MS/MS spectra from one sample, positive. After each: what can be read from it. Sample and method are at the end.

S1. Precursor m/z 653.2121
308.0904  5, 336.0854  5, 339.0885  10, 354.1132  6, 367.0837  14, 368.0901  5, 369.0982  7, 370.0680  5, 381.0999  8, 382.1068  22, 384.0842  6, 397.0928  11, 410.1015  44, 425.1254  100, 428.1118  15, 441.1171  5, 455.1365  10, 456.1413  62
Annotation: Ranked ion formulas (unconfirmed): C36H33N2O10+ (score 0.16, explains 100%). Energy setting: 27.5.

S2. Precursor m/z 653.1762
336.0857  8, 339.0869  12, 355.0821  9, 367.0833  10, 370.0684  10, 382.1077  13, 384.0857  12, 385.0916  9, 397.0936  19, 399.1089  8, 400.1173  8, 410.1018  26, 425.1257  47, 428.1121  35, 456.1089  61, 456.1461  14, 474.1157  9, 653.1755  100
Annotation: Ranked ion formulas (unconfirmed): C35H29N2O11+ (score 0.18, explains 100%). Energy setting: 27.5.

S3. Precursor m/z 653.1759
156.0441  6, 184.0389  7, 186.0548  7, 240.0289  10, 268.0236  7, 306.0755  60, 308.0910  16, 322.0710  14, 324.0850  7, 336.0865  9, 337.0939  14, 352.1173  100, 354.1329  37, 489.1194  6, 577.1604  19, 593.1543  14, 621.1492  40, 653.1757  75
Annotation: Ranked ion formulas (unconfirmed): C35H29N2O11+ (score 0.18, explains 100%). Mass differences fit CH4O to 621.1492, C2H4O2 to 593.1543. Energy setting: 27.5.

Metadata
Study organism: Aconitum carmichaelii
Mass spectrometer: Q Exactive
Dataset: Reference metabolome of Aconitum carmichaelii, several tissues, redundant spectra removed
